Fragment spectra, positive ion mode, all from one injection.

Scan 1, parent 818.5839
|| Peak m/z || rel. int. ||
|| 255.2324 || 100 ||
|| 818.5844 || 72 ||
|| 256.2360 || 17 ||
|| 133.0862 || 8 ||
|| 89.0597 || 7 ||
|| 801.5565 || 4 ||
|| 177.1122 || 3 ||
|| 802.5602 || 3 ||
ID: Likely CCCCCCCCCCCCCC(=O)OCCOCCOCCOCCOCCOCCOCCOCCOCCOCCOCCOCCOCCO or a close isomer (C40H80O15, [M+NH4]+). Likely class: Fatty Acyls. Estimated probability 0.78. Elutes at 6.8 min.
Chance of each structure for C40H80O15 [M+NH4]+: CCCCCCCCCCCCCC(=O)OCCOCCOCCOCCOCCOCCOCCOCCOCCOCCOCCOCCOCCO, p=0.78; other, p=0.22
Peaks: 89.0597 C4H9O2+; 133.0862 C6H13O3+; 255.2324 C16H31O2+; 801.5565 C40H81O15+ (NH3 lost); 818.5844 C40H84NO15+ precursor

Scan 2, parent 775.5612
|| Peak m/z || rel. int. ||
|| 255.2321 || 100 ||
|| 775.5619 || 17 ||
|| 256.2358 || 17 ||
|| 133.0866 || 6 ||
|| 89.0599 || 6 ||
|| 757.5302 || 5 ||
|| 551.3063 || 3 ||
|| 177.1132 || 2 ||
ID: Best ion formula, uncertain: C39H81O14+. What was isolated is the M+2 isotope of that ion. Estimated probability 0.61. Elutes at 6.8 min.

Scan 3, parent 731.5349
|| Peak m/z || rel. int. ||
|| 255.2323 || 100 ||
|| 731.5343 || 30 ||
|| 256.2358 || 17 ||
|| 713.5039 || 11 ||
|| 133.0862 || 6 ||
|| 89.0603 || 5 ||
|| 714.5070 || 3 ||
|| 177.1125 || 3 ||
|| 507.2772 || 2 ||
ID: Best ion formula, uncertain: C37H77O13+. What was isolated is the M+2 isotope of that ion. Estimated probability 0.55. Elutes at 6.8 min.

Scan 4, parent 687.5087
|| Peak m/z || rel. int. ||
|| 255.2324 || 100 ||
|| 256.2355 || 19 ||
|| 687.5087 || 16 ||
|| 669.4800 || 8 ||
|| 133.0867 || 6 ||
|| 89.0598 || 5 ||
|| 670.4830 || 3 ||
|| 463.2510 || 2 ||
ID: Best ion formula, uncertain: C35H73O12+. What was isolated is the M+2 isotope of that ion. Estimated probability 0.65. Elutes at 6.8 min.

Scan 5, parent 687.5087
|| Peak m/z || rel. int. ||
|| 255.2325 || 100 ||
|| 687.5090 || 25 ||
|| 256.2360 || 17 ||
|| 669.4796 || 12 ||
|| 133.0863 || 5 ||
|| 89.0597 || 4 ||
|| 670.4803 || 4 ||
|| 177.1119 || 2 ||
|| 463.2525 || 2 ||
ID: Fragments with one fitting formula: 133.0863 C6H13O3+. Formula candidates: C37H72N2O7P+ (score 0.49, explains 59%). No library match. Elutes at 6.8 min.

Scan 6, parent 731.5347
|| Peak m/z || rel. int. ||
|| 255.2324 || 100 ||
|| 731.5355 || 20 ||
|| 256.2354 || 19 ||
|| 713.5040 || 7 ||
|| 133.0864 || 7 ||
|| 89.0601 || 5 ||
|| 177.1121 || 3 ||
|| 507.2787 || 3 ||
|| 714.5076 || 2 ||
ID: Best ion formula, uncertain: C37H77O13+. What was isolated is the M+2 isotope of that ion. Estimated probability 0.61. Elutes at 6.8 min.

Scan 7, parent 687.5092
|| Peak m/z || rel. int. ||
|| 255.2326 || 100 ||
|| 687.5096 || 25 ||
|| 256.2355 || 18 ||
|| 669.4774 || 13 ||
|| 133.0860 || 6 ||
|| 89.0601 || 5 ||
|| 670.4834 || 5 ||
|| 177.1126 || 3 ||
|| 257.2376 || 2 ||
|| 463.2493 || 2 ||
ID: Best ion formula, uncertain: C35H73O12+. What was isolated is the M+2 isotope of that ion. Estimated probability 0.57. Elutes at 6.8 min.

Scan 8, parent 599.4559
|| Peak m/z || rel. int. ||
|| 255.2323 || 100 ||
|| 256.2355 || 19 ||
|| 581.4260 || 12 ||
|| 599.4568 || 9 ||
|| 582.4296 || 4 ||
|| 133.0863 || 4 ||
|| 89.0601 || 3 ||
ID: Best ion formula, uncertain: C31H65O10+. What was isolated is the M+2 isotope of that ion. Estimated probability 0.55. Elutes at 6.8 min.

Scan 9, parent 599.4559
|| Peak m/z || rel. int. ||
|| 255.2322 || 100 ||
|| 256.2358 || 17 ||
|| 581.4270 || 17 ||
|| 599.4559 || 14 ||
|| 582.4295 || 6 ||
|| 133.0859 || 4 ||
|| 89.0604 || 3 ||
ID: Best ion formula, uncertain: C31H65O10+. What was isolated is the M+2 isotope of that ion. Estimated probability 0.66. Elutes at 6.9 min.

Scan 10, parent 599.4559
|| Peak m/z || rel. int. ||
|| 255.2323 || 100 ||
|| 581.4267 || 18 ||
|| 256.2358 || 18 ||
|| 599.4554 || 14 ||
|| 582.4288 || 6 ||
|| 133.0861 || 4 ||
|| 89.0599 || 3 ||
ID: Best ion formula, uncertain: C31H65O10+. What was isolated is the M+2 isotope of that ion. Estimated probability 0.66. Elutes at 6.9 min.

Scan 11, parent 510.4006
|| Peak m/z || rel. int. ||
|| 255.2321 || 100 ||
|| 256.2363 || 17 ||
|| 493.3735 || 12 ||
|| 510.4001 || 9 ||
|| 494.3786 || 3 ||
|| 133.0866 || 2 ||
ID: [M+NH4]+ of C26H52O8; a weak lead is CCCCCCCCCCCCCC(=O)OCCOCCOCCOCCOCCOCCO or something close to it. Likely class: Fatty Acyls. Estimated probability 0.60. Elutes at 6.9 min.
Chance of each structure for C26H52O8 [M+NH4]+: CCCCCCCCCCCCCC(=O)OCCOCCOCCOCCOCCOCCO, p=0.60; other, p=0.40
Peaks: 255.2321 C16H31O2+; 493.3735 C26H53O8+ (NH3 lost); 510.4001 C26H56NO8+ precursor

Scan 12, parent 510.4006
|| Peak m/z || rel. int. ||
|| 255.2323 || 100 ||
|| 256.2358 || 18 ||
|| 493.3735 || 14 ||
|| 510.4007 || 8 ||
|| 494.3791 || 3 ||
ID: [M+NH4]+ of C26H52O8; a weak lead is CCCCCCCCCCCCCC(=O)OCCOCCOCCOCCOCCOCCO or something close to it. Estimated probability 0.60. Elutes at 6.9 min.
Chance of each structure for C26H52O8 [M+NH4]+: CCCCCCCCCCCCCC(=O)OCCOCCOCCOCCOCCOCCO, p=0.60; other, p=0.40
Peaks: 255.2323 C16H31O2+; 493.3735 C26H53O8+ (NH3 lost); 510.4007 C26H56NO8+ precursor

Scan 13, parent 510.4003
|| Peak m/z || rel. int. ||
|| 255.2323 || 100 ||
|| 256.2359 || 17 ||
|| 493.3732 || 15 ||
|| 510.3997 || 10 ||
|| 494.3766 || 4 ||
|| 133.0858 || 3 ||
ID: [M+NH4]+ of C26H52O8; a weak lead is CCCCCCCCCCCCCC(=O)OCCOCCOCCOCCOCCOCCO or something close to it. Likely class: Fatty Acyls. Estimated probability 0.60. Elutes at 6.9 min.
Chance of each structure for C26H52O8 [M+NH4]+: CCCCCCCCCCCCCC(=O)OCCOCCOCCOCCOCCOCCO, p=0.60; other, p=0.40
Peaks: 255.2323 C16H31O2+; 493.3732 C26H53O8+ (NH3 lost); 510.3997 C26H56NO8+ precursor

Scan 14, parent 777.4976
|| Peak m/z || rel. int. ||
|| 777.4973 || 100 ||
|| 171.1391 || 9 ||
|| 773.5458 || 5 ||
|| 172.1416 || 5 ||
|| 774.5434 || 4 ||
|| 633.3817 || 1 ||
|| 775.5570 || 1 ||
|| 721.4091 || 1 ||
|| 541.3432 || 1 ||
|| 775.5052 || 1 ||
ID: The ion is C38H74NaO14+. Another ion of the same compound would help confirm this. Elutes at 7.0 min.

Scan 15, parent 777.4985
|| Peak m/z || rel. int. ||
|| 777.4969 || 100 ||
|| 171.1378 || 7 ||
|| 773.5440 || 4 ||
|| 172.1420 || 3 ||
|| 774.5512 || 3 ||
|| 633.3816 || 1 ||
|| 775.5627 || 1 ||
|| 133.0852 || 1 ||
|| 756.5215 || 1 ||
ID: Best ion formula, uncertain: C38H74NaO14+. Elutes at 7.0 min.

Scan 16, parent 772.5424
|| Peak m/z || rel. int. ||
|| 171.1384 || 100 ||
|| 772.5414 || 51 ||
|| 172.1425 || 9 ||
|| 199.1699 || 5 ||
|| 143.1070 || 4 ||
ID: [M+NH4]+ of C38H74O14, probably CCCCCCCC(=O)OCCOCCOCCOCCOCCOCCOCCOCCOCCOCCOCCOC(=O)CCCCCCC. Likely class: Glycerolipids. Estimated probability 0.72. Elutes at 7.0 min.
Chance of each structure for C38H74O14 [M+NH4]+: CCCCCCCC(=O)OCCOCCOCCOCCOCCOCCOCCOCCOCCOCCOCCOC(=O)CCCCCCC, p=0.72; CCCCCCCC(=O)OCCOCCOCCOCCOCCOCCOCCOCCOCCOCCOCCOC(=O)C(CC)CCCC, p=0.06; CCCCC(CC)C(=O)OCCOCCOCCOCCOCCOCCOCCOCCOCCOCCOCCOC(=O)C(CC)CCCC, p=0.04; other, p=0.18
Peaks: 171.1384 C10H19O2+ from *CCOC(=O)CCCCCCC; 199.1699 C12H23O2+; 772.5414 C38H78NO14+ precursor

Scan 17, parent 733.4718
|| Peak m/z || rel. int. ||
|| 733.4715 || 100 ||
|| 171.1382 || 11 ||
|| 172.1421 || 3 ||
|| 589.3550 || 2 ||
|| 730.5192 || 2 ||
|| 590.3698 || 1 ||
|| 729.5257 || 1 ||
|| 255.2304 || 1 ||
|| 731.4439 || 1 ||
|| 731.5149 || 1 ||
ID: Likely formula C36H70O13 ([M+Na]+, ion C36H70NaO13+). Estimated probability 0.87. Elutes at 7.0 min.
Chance of each structure for C36H70O13 [M+Na]+: CCCCCCCC(=O)OCCOCCOCCOCCOCCOCCOCCOCCOCCOCCOC(=O)CCCCCCC, p=0.26; CCCCC(CC)C(=O)OCCOCCOCCOCCOCCOCCOCCOCCOCCOCCOC(=O)C(CC)CCCC, p=0.24; CCCCCCCC(=O)OCCOCCOCCOCCOCCOCCOCCOCCOCCOCCOC(=O)C(CC)CCCC, p=0.11; other, p=0.39
Peaks: 171.1382 C10H19O2+; 589.3550 C28H54NaO11+ (C8H16O2 lost); 733.4715 C36H70NaO13+ precursor

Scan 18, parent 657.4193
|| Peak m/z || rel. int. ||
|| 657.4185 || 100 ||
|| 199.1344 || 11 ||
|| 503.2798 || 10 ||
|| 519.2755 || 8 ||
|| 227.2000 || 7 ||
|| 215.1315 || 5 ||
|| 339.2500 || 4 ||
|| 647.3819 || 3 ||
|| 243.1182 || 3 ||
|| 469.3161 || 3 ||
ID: No confident formula. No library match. Elutes at 7.0 min.

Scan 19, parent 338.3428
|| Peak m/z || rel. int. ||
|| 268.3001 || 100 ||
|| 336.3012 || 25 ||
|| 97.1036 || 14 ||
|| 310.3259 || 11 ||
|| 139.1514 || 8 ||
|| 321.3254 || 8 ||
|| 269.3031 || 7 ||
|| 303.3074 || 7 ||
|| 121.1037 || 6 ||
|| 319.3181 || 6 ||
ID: The ion is C22H44NO+. This scan alone may not settle the call. Estimated probability 0.91. Elutes at 7.0 min.
Peaks: 268.3001 C18H38N+ (C4H6O lost)

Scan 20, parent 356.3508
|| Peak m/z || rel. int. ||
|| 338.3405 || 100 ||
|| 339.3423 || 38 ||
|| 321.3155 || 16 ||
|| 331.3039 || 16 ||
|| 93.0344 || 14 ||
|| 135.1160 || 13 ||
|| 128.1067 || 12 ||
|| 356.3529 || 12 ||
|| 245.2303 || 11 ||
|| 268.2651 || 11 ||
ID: Precursor loses H2O to 338.3405. Fragments with one fitting formula: 128.1067 C7H14NO+. No confident formula. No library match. Elutes at 7.0 min.

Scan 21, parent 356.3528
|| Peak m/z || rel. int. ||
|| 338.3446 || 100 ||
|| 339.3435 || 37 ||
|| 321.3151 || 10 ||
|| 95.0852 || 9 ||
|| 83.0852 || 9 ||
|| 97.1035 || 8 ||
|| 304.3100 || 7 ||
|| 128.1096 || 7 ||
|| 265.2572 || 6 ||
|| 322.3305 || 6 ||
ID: The ion is C22H46NO2+. Elutes at 7.1 min.

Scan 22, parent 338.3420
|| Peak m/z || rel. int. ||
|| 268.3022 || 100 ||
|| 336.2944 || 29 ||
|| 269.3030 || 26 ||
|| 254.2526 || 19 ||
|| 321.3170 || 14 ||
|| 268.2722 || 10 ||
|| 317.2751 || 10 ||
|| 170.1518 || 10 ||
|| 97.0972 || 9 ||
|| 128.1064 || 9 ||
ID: Best ion formula, uncertain: C22H44NO+. Elutes at 7.1 min.

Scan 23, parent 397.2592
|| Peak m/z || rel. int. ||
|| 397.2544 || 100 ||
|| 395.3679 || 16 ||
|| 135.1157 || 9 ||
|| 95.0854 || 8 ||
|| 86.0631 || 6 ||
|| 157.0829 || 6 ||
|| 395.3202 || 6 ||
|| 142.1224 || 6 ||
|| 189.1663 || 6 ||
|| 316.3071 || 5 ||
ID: Fragments with one fitting formula: 142.1224 C8H16NO+, 95.0854 C7H11+. No confident formula. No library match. Elutes at 7.1 min.

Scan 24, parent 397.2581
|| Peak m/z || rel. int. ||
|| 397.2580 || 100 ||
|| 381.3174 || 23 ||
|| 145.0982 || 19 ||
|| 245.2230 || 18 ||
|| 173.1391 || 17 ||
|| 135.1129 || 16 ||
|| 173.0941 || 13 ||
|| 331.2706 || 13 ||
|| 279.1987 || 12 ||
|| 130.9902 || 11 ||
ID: Fragments with one fitting formula: 135.1129 C5H15N2O2+. No confident formula. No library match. Elutes at 7.1 min.

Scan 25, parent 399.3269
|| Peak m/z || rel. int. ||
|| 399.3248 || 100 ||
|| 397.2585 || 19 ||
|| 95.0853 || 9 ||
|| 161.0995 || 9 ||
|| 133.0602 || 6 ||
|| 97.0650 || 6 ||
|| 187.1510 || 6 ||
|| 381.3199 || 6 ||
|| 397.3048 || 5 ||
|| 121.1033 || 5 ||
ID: Best ion formula, uncertain: C27H43O2+. This scan alone may not settle the call. Elutes at 7.1 min.

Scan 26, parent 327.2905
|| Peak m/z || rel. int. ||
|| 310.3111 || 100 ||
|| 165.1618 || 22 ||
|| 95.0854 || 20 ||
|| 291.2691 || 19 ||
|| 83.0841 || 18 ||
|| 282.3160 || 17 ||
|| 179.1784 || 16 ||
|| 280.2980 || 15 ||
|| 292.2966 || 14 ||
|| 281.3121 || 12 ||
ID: Best ion formula, uncertain: C20H39O3+. This scan alone may not settle the call. Some main peaks are unassigned, so the spectrum may be mixed. Elutes at 7.1 min.

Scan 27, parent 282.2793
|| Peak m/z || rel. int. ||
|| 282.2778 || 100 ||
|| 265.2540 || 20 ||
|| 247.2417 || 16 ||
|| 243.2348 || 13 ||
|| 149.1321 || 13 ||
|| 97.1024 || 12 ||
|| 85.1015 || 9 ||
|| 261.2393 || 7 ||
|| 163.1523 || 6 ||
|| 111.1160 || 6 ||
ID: The ion is C18H36NO+. Elutes at 7.2 min.

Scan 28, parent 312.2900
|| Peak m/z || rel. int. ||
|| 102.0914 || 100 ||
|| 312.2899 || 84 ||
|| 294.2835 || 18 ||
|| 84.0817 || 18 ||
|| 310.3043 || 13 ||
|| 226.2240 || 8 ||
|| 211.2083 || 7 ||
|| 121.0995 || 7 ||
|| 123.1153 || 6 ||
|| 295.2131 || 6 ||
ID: Likely formula C19H37NO2 ([M+H]+, ion C19H38NO2+). Estimated probability 0.89. Elutes at 7.2 min.
Peaks: 84.0817 C5H10N+; 102.0914 C5H12NO+; 312.2899 C19H38NO2+ precursor

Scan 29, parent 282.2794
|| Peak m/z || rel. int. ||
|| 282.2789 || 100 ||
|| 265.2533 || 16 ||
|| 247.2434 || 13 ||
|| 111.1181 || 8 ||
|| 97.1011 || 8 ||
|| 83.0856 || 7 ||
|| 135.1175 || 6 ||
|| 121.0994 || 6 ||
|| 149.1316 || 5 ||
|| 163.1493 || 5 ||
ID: The ion is C18H36NO+. This scan alone may not settle the call. Elutes at 7.2 min.

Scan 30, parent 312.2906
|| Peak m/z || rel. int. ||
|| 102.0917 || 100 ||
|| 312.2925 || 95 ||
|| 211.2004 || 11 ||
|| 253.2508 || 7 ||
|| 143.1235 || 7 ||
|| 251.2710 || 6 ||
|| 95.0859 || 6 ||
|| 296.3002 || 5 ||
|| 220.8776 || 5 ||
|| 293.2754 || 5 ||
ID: Fragments with one fitting formula: 102.0917 C5H12NO+, 95.0859 C7H11+. Formula candidates: C19H38NO2+ (score 0.42, explains 33%). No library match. Elutes at 7.2 min.

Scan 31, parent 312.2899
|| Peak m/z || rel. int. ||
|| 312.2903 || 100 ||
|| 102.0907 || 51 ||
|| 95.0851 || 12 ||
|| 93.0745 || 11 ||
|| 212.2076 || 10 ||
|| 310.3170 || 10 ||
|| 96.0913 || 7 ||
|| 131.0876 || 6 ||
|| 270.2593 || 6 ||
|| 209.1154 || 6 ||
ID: Likely formula C19H37NO2 ([M+H]+, ion C19H38NO2+). Estimated probability 0.88. Elutes at 7.2 min.
Chance of each structure for C19H34O2 [M+NH4]+: Sterculic acid, CCCCCCCCC1=C(CCCCCCCC(=O)O)C1, p=0.10; other, p=0.90
Peaks: 95.0851 C7H11+; 102.0907 C5H12NO+; 312.2903 C19H38NO2+ precursor

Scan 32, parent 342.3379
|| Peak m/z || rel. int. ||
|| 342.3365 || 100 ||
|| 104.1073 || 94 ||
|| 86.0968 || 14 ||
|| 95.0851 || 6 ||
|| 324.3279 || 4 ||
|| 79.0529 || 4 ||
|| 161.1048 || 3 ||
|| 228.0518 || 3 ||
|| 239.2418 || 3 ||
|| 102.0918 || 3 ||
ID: Likely formula C21H43NO2 ([M+H]+, ion C21H44NO2+). Estimated probability 0.90. Elutes at 7.3 min.
Chance of each structure for C21H43NO2 [M+H]+: N-[(2R)-1-hydroxy-3-methylbutan-2-yl]hexadecanamide, CCCCCCCCCCCCCCCC(=O)NC(CO)C(C)C, p=0.30; other, p=0.70
Peaks: 86.0968 C5H12N+; 95.0851 C7H11+; 104.1073 C5H14NO+; 342.3365 C21H44NO2+ precursor

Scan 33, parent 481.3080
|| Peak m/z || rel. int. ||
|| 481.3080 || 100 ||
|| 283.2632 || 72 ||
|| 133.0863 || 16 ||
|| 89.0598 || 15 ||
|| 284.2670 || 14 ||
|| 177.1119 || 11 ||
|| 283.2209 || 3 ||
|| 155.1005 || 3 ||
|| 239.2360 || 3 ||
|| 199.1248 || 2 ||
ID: Fragments with one fitting formula: 133.0863 C6H13O3+, 89.0598 C4H9O2+. Often a marker: 133.0863 (polyethylene glycol unit), 89.0598 (polyethylene glycol unit); isomers are possible. No confident formula. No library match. Elutes at 7.3 min.

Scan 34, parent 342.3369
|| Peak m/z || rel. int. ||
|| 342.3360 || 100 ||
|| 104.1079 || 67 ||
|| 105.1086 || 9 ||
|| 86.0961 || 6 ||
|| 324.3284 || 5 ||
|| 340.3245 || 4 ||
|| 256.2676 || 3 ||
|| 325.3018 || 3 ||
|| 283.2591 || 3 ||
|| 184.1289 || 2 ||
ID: Likely formula C21H43NO2 ([M+H]+, ion C21H44NO2+). This scan alone may not settle the call. Estimated probability 0.82. Elutes at 7.3 min.
Chance of each structure for C21H43NO2 [M+H]+: N-[(2R)-1-hydroxy-3-methylbutan-2-yl]hexadecanamide, CCCCCCCCCCCCCCCC(=O)NC(CO)C(C)C, p=0.34; N-(1-hydroxypentyl)hexadecanamide, CCCCCCCCCCCCCCCC(=O)NC(O)CCCC, p=0.11; other, p=0.55
Peaks: 86.0961 C5H12N+; 104.1079 C5H14NO+; 342.3360 C21H44NO2+ precursor

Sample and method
Organism: Homo sapiens
Mass spectrometer: maXis
Preparation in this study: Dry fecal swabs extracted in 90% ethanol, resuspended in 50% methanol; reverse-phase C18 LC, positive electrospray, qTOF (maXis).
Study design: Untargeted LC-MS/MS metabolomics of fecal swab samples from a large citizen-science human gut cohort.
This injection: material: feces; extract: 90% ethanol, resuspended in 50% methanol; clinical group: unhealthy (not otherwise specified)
Dataset: AmericanGut3K dataset
Tags: Fecal
